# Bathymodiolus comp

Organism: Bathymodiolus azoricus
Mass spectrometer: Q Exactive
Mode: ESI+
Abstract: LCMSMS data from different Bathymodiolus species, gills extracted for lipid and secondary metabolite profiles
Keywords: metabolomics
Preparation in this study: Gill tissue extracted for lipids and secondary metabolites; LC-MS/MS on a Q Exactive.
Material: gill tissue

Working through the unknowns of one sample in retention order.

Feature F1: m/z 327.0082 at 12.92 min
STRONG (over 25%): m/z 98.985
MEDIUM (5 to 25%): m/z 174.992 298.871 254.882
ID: Tentative composition C9H19Cl3O4P+.
Ranked candidates for C9H18Cl3O4P [M+H]+: Tris(1-chloro-2-propyl)phosphate, CC(CCl)OP(=O)(OC(C)CCl)OC(C)CCl: 0.22; not listed: 0.78

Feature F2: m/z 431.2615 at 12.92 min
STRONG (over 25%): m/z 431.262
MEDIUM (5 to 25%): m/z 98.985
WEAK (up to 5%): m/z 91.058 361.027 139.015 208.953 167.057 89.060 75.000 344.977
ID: Tentative composition C20H40NaO8+. Another ion of the same compound would help confirm this.
Peak assignments: m/z 89.060 C4H9O2+; m/z 431.262 precursor

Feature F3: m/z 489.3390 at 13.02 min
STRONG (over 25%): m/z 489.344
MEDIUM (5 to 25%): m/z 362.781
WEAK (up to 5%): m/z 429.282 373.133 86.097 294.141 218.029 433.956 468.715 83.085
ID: Small ions: 86.097 C5H12N+, 83.085 C6H11+. Possible markers: 86.097 (leucine or isoleucine immonium).

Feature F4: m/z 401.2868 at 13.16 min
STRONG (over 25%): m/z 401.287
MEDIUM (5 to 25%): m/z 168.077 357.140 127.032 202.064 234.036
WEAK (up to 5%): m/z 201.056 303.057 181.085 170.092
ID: Not annotated.

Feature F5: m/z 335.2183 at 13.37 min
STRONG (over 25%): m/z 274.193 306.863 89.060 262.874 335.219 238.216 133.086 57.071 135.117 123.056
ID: Small ions: 135.117 C10H15+, 133.086 C6H13O3+, 123.056 C6H7N2O+, 89.060 C4H9O2+. Possible markers: 133.086 (polyethylene glycol unit), 89.060 (polyethylene glycol unit).

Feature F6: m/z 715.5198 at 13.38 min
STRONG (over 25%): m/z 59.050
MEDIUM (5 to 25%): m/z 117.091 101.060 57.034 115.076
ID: Likely PPG (12), CC(O)COC(C)COC(C)COC(C)COC(C)COC(C)COC(C)COC(C)COC(C)COC(C)COC(C)COC(C)CO (C36H74O13, [M+H]+).
Peak assignments: m/z 57.034 C3H5O+; m/z 59.050 C3H7O+; m/z 101.060 C5H9O2+; m/z 115.076 C6H11O2+; m/z 117.091 C6H13O2+
Ranked candidates for C36H74O13 [M+H]+: PPG (12), CC(O)COC(C)COC(C)COC(C)COC(C)COC(C)COC(C)COC(C)COC(C)COC(C)COC(C)COC(C)CO: 0.90; not listed: 0.10

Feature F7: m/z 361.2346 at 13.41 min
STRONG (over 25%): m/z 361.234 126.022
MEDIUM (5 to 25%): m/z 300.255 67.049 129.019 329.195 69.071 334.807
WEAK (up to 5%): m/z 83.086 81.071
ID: Small ions: 129.019 C5H5O4+, 83.086 C6H11+, 81.071 C6H9+, 69.071 C5H9+.

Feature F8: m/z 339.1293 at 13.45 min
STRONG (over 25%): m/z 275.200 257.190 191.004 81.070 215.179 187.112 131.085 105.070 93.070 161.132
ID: Small ions: 131.085 C10H11+, 105.070 C8H9+, 93.070 C7H9+, 81.070 C6H9+.

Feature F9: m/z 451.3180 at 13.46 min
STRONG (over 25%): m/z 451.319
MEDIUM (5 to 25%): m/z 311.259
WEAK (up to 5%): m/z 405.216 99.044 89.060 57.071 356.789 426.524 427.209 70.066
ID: Small ions: 99.044 C5H7O2+, 89.060 C4H9O2+, 70.066 C4H8N+. Possible markers: 89.060 (polyethylene glycol unit), 70.066 (proline immonium).

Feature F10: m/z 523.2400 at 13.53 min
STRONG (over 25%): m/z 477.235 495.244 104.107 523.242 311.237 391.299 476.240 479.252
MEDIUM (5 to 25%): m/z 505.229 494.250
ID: Mass differences fit CO2 to 479.252, CH2O2 to 477.235. Small ions: 104.107 C5H14NO+. Possible markers: 104.107 (choline).

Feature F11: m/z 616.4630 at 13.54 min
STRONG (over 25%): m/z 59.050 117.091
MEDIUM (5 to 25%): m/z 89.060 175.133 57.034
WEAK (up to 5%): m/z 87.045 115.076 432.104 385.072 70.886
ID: [M+NH4]+ of C30H62O11; best candidate, uncertain: PPG (10), CC(O)COC(C)COC(C)COC(C)COC(C)COC(C)COC(C)COC(C)COC(C)COC(C)CO.
Peak assignments: m/z 57.034 C3H5O+; m/z 59.050 C3H7O+; m/z 87.045 C4H7O2+; m/z 89.060 C4H9O2+; m/z 115.076 C6H11O2+; m/z 117.091 C6H13O2+; m/z 175.133 C9H19O3+
Ranked candidates for C30H62O11 [M+NH4]+: PPG (10), CC(O)COC(C)COC(C)COC(C)COC(C)COC(C)COC(C)COC(C)COC(C)COC(C)CO: 0.57; CC(O)COC(C)COC(C)COC(C)COC(C)COCC(C)OCC(C)OCC(C)OCC(C)OCC(C)O: 0.06; not listed: 0.37

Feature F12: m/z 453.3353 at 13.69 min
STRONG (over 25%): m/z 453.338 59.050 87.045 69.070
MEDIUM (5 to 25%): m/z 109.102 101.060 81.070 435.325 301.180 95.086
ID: Small ions: 109.102 C8H13+, 101.060 C5H9O2+, 95.086 C7H11+, 87.045 C4H7O2+, 81.070 C6H9+, 69.070 C5H9+.

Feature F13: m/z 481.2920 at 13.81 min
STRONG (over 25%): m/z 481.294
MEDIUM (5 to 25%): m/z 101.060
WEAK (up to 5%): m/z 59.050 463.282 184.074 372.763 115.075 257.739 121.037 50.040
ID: Mass differences fit H2O to 463.282. Small ions: 115.075 C6H11O2+, 101.060 C5H9O2+.

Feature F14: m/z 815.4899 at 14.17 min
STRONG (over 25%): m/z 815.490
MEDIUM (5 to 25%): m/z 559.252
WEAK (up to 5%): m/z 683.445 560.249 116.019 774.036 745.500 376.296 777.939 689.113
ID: Tentative composition C44H72NaO12+. A better scan would help confirm this.
Peak assignments: m/z 559.252 C28H40NaO10+; m/z 815.490 precursor

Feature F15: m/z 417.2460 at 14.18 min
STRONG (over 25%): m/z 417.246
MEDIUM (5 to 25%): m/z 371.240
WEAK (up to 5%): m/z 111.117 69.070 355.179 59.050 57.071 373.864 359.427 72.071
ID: Small ions: 111.117 C8H15+, 69.070 C5H9+, 59.050 C3H7O+. Formula candidates: C25H37O3S+ 0.25.

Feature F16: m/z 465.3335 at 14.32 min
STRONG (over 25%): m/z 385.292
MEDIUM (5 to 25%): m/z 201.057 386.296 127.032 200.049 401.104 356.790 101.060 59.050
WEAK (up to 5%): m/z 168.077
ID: Small ions: 101.060 C5H9O2+, 59.050 C3H7O+.

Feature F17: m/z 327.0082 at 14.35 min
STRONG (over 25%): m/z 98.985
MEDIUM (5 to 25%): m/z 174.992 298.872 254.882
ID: Tentative composition C9H19Cl3O4P+.
Ranked candidates for C9H18Cl3O4P [M+H]+: Tris(1-chloro-2-propyl)phosphate, CC(CCl)OP(=O)(OC(C)CCl)OC(C)CCl: 0.22; not listed: 0.78

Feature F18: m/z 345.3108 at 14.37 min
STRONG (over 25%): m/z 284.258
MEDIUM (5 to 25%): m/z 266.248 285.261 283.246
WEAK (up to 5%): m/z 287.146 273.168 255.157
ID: Formula candidates: C19H41N2O3+ 0.49.

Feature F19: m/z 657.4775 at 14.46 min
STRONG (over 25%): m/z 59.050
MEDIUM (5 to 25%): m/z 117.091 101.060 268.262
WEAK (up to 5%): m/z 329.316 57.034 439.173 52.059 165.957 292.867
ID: Tentative composition C33H69O12+. This spectrum alone may not be enough to confirm it.
Peak assignments: m/z 57.034 C3H5O+; m/z 59.050 C3H7O+; m/z 101.060 C5H9O2+; m/z 117.091 C6H13O2+
Ranked candidates for C33H68O12 [M+H]+: PPG (11), CC(O)COC(C)COC(C)COC(C)COC(C)COC(C)COC(C)COC(C)COC(C)COC(C)COC(C)CO: 0.37; not listed: 0.63

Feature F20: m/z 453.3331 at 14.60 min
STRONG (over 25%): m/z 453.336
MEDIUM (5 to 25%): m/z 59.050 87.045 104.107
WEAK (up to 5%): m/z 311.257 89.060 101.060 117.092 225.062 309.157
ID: Small ions: 117.092 C6H13O2+, 104.107 C5H14NO+, 101.060 C5H9O2+, 89.060 C4H9O2+, 87.045 C4H7O2+, 59.050 C3H7O+. Possible markers: 104.107 (choline), 89.060 (polyethylene glycol unit). Formula candidates: C25H45N2O5+ 0.16.

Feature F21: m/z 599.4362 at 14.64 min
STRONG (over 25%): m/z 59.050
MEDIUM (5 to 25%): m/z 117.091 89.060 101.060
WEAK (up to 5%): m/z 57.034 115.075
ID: [M+H]+ of C30H62O11; a weak lead is CC(O)COC(C)COC(C)COC(C)COC(C)COCC(C)OCC(C)OCC(C)OCC(C)OCC(C)O or something close to it. Likely class: Organooxygen compounds.
Peak assignments: m/z 57.034 C3H5O+; m/z 59.050 C3H7O+; m/z 89.060 C4H9O2+; m/z 101.060 C5H9O2+; m/z 117.091 C6H13O2+
Ranked candidates for C30H62O11 [M+H]+: PPG (10), CC(O)COC(C)COC(C)COC(C)COC(C)COC(C)COC(C)COC(C)COC(C)COC(C)CO: 0.30; CC(O)COC(C)COC(C)COC(C)COC(C)COCC(C)OCC(C)OCC(C)OCC(C)OCC(C)O: 0.13; not listed: 0.57

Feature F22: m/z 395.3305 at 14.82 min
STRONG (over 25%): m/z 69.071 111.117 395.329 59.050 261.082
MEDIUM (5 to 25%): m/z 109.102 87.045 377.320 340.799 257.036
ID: Mass differences fit H2O to 377.320. Small ions: 111.117 C8H15+, 109.102 C8H13+, 87.045 C4H7O2+, 69.071 C5H9+.

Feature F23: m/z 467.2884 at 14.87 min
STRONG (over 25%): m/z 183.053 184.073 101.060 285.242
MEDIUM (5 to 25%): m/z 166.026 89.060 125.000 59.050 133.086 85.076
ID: Tentatively the lipid LPE 16:2 (C21H40NO7P, [M+NH4]+). Another ion of the same compound would help confirm this.
Peak assignments: m/z 59.050 C3H7O+; m/z 85.076 C4H9N2+; m/z 89.060 C4H9O2+; m/z 101.060 C5H9O2+; m/z 125.000 C2H6O4P+; m/z 133.086 C6H13O3+; m/z 166.026 C4H9NO4P+; m/z 183.053 C4H12N2O4P+; m/z 184.073 C5H15NO4P+

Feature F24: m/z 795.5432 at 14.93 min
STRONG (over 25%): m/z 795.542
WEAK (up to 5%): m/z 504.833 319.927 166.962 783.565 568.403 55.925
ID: Tentative composition C39H80NaO14+. Another ion of the same compound would help confirm this.

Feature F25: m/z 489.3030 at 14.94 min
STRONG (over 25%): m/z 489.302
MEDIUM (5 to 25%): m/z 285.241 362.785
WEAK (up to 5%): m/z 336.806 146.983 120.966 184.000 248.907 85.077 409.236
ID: Composition C23H46NaO9+; not identified further. Another ion of the same compound would help confirm this.

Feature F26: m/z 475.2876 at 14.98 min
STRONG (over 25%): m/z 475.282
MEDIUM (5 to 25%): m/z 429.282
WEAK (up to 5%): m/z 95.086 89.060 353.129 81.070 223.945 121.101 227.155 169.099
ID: Small ions: 121.101 C9H13+, 95.086 C7H11+, 89.060 C4H9O2+, 81.070 C6H9+. Possible markers: 89.060 (polyethylene glycol unit).

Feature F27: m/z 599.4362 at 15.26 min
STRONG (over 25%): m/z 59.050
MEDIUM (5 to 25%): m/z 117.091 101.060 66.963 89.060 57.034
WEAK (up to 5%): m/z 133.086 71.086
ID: [M+H]+ of C30H62O11; a weak lead is CC(O)COC(C)COC(C)COC(C)COC(C)COCC(C)OCC(C)OCC(C)OCC(C)OCC(C)O or something close to it. Likely class: Organooxygen compounds.
Peak assignments: m/z 57.034 C3H5O+; m/z 59.050 C3H7O+; m/z 89.060 C4H9O2+; m/z 101.060 C5H9O2+; m/z 117.091 C6H13O2+
Ranked candidates for C30H62O11 [M+H]+: PPG (10), CC(O)COC(C)COC(C)COC(C)COC(C)COC(C)COC(C)COC(C)COC(C)COC(C)CO: 0.30; CC(O)COC(C)COC(C)COC(C)COC(C)COCC(C)OCC(C)OCC(C)OCC(C)OCC(C)O: 0.13; not listed: 0.57

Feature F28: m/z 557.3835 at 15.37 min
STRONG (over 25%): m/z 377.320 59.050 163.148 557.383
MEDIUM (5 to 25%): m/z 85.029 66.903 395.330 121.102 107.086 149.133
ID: Composition C34H53O6+; not identified further.
Peak assignments: m/z 59.050 C3H7O+; m/z 85.029 C4H5O2+; m/z 107.086 C8H11+; m/z 121.102 C9H13+; m/z 149.133 C11H17+; m/z 163.148 C12H19+; m/z 557.383 precursor

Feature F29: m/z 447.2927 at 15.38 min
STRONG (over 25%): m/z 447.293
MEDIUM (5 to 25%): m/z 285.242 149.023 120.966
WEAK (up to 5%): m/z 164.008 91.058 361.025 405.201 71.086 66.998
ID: Composition C21H44NaO8+; not identified further. Another ion of the same compound would help confirm this.

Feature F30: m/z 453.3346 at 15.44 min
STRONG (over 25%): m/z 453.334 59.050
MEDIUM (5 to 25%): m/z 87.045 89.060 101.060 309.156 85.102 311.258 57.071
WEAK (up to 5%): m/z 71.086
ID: Small ions: 101.060 C5H9O2+, 89.060 C4H9O2+, 87.045 C4H7O2+, 85.102 C6H13+, 71.086 C5H11+. Possible markers: 89.060 (polyethylene glycol unit).

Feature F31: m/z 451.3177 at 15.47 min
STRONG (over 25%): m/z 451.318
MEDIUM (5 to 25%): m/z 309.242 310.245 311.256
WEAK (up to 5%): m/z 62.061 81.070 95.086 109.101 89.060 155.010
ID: C28H44NaO3+; most likely C28H44O3 as [M+Na]+. No structure assigned. Another ion of the same compound would help confirm this.
Peak assignments: m/z 81.070 C6H9+; m/z 95.086 C7H11+; m/z 109.101 C8H13+; m/z 309.242 C17H34NaO3+ (loss of C11H10); m/z 311.256 C17H36NaO3+ (loss of C11H8); m/z 451.318 precursor

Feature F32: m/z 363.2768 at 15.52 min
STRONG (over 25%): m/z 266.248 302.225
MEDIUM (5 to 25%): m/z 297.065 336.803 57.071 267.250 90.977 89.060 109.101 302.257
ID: Small ions: 109.101 C8H13+, 89.060 C4H9O2+.

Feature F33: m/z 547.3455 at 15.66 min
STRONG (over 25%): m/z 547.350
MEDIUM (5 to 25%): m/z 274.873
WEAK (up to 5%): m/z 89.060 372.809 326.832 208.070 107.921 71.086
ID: Small ions: 89.060 C4H9O2+, 71.086 C5H11+. Possible markers: 89.060 (polyethylene glycol unit).

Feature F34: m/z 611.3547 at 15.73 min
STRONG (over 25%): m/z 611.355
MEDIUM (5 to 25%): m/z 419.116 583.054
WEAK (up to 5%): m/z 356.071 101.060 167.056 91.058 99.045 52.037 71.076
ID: Small ions: 101.060 C5H9O2+, 99.045 C5H7O2+.
